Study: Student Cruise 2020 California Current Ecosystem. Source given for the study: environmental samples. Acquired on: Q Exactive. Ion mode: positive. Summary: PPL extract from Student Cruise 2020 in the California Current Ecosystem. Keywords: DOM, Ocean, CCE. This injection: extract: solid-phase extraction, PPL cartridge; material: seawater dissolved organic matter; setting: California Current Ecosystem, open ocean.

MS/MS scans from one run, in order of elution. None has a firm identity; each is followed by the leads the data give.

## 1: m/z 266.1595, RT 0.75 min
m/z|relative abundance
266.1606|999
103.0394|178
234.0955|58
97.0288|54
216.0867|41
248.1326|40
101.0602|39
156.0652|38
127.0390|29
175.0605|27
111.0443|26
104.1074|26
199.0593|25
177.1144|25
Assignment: Tentative composition C11H24NO6+.
Peaks: 266.1606 C11H24NO6+ (precursor); 177.1144 C11H15NO+•; 127.0390 C6H7O3+; 111.0443 C6H7O2+; 104.1074 C5H14NO+; 103.0394 C4H7O3+; 101.0602 C5H9O2+; 97.0288 C5H5O2+

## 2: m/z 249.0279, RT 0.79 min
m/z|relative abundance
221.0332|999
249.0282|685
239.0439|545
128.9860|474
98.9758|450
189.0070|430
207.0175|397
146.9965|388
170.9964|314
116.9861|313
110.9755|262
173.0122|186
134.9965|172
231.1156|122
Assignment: Probably not a sample metabolite as such: calcium adduct ion, CaC7H13O7+.

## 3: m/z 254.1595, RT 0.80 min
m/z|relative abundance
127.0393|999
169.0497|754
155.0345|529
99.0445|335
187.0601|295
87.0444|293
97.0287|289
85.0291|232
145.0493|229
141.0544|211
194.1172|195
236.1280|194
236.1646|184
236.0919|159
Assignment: Tentative composition C10H24NO6+. This spectrum alone may not be enough to confirm it.

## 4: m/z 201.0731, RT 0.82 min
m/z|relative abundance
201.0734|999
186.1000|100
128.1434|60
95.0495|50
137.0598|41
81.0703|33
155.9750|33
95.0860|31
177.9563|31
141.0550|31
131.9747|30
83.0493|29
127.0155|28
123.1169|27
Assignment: Tentative composition C7H14NaO5+. A better scan would help confirm this.

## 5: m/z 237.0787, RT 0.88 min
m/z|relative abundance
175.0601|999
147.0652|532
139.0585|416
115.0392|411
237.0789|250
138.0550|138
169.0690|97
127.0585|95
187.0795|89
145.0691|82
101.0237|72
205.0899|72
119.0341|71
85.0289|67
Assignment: Ranked ion formulas (unconfirmed): C9H17O5S+, score 0.80. If right, neutral C9H16O5S, [M+H]+. Assuming C9H17O5S+: fragment formulas: 175.0601 C7H11O5+, 147.0652 C6H11O4+, 145.0691 C7H13OS+, 139.0585 C8H11S+, 127.0585 C7H11S+, 119.0341 C4H7O4+, 115.0392 C5H7O3+, 101.0237 C4H5O3+, 85.0289 C4H5O2+.

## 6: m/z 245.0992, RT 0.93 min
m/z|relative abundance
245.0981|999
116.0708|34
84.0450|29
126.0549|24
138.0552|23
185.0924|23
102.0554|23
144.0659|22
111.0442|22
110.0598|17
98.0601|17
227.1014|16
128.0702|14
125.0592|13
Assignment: Small ions: 138.0552 C7H8NO2+, 116.0708 C5H10NO2+, 98.0601 C5H8NO+.

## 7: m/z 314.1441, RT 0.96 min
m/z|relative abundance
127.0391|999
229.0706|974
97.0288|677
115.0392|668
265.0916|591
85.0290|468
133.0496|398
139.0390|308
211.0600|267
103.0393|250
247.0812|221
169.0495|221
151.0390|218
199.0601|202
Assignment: [M+NH4]+ of C11H20O9; a weak lead is COC(=O)C1(OC)CC(O)C(O)C(C(O)C(O)CO)O1 or something close to it.
Possible structures for C11H20O9 [M+NH4]+ (probability): COC(=O)C1(OC)CC(O)C(O)C(C(O)C(O)CO)O1, p=0.20; none of these, p=0.80
Peaks: 265.0916 C10H17O8+ loss of CH7NO; 247.0812 C10H15O7+ loss of CH9NO2; 229.0706 C10H13O6+ loss of CH11NO3; 211.0600 C10H11O5+; 199.0601 C9H11O5+; 169.0495 C8H9O4+; 151.0390 C8H7O3+; 139.0390 C7H7O3+; 133.0496 C5H9O4+; 127.0391 C6H7O3+; 115.0392 C5H7O3+; 103.0393 C4H7O3+; 97.0288 C5H5O2+; 85.0290 C4H5O2+

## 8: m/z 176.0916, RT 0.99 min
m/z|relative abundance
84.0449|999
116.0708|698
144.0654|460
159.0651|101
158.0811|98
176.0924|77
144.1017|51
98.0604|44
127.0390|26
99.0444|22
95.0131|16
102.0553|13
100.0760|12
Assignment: Tentatively dimethyl 2-aminopentanedioate, COC(=O)CCC(N)C(=O)OC (C7H13NO4, [M+H]+).
Possible structures for C7H13NO4 [M+H]+ (probability): dimethyl 2-aminopentanedioate, COC(=O)CCC(N)C(=O)OC, p=0.70; none of these, p=0.30
Peaks: 176.0924 C7H14NO4+ (precursor); 159.0651 C7H11O4+ loss of NH3; 158.0811 C7H12NO3+ loss of H2O; 144.0654 C6H10NO3+ loss of CH4O; 116.0708 C5H10NO2+ loss of C2H4O2; 98.0604 C5H8NO+ loss of C2H6O3; 84.0449 C4H6NO+ loss of C3H8O3

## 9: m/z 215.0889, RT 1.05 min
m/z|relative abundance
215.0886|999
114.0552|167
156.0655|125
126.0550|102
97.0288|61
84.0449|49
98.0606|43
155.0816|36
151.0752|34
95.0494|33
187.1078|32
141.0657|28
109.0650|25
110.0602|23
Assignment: Tentative composition C8H16NaO5+. A better scan would help confirm this.

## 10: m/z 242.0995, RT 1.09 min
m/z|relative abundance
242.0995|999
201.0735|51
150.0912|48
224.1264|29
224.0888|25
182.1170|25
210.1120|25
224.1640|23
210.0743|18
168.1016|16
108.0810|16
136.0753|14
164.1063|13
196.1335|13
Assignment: Tentative composition C9H17NNaO5+. A better scan would help confirm this.
Peaks: 242.0995 C9H17NNaO5+ (precursor); 210.0743 C8H13NNaO4+ loss of CH4O; 201.0735 C7H14NaO5+ loss of C2H3N; 168.1016 C9H14NO2+ loss of H3NaO3; 150.0912 C9H12NO+ loss of H5NaO4; 136.0753 C8H10NO+; 108.0810 C7H10N+

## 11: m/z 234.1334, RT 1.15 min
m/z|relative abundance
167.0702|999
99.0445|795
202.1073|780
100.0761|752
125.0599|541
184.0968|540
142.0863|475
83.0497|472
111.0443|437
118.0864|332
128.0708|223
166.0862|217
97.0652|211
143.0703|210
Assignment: [M+H]+ of C10H19NO5; a weak lead is N-(4-hydroxy-2,5-dimethoxy-6-methyloxan-3-yl)acetamide, COC1OC(C)C(OC)C(O)C1NC(C)=O or something close to it.
Peaks: 202.1073 C9H16NO4+ loss of CH4O; 184.0968 C9H14NO3+ loss of CH6O2; 167.0702 C9H11O3+ loss of CH9NO2; 166.0862 C9H12NO2+ loss of CH8O3; 143.0703 C7H11O3+ loss of C3H9NO2; 142.0863 C7H12NO2+ loss of C3H8O3; 128.0708 C6H10NO2+; 125.0599 C7H9O2+; 118.0864 C5H12NO2+; 111.0443 C6H7O2+; 100.0761 C5H10NO+; 99.0445 C5H7O2+; 97.0652 C6H9O+; 83.0497 C5H7O+

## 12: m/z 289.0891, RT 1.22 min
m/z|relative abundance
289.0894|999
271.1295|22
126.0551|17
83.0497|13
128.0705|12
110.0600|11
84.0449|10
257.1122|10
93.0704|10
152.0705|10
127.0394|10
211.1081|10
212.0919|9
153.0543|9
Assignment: Ion formula C10H18NaO8+; adduct and structure open. Another ion of the same compound would help confirm this.

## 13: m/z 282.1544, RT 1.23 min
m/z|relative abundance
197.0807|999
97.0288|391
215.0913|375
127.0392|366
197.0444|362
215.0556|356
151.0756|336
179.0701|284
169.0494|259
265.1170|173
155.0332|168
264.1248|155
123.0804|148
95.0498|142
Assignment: Tentative composition C11H24NO7+.
Peaks: 215.0913 C10H15O5+ loss of CH9NO2; 197.0807 C10H13O4+ loss of CH11NO3; 179.0701 C10H11O3+; 169.0494 C8H9O4+; 151.0756 C9H11O2+; 127.0392 C6H7O3+; 123.0804 C8H11O+; 97.0288 C5H5O2+; 95.0498 C6H7O+

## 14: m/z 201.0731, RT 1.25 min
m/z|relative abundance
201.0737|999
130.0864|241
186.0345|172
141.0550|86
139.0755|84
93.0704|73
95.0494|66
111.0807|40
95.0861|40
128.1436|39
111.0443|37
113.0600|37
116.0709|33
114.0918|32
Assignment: Ion C7H14NaO5+, likely [M+Na]+ of C7H14O5; structure open.

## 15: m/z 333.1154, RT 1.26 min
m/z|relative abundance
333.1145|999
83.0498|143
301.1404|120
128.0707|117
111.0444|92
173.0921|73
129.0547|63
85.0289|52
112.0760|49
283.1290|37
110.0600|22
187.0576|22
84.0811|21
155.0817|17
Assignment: Neutral losses: C6H10O4 to 187.0576. Small ions: 173.0921 C7H13N2O3+, 155.0817 C7H11N2O2+, 129.0547 C6H9O3+, 128.0707 C6H10NO2+, 112.0760 C6H10NO+, 111.0444 C6H7O2+, 110.0600 C6H8NO+, 85.0289 C4H5O2+, 84.0811 C5H10N+, 83.0498 C5H7O+.
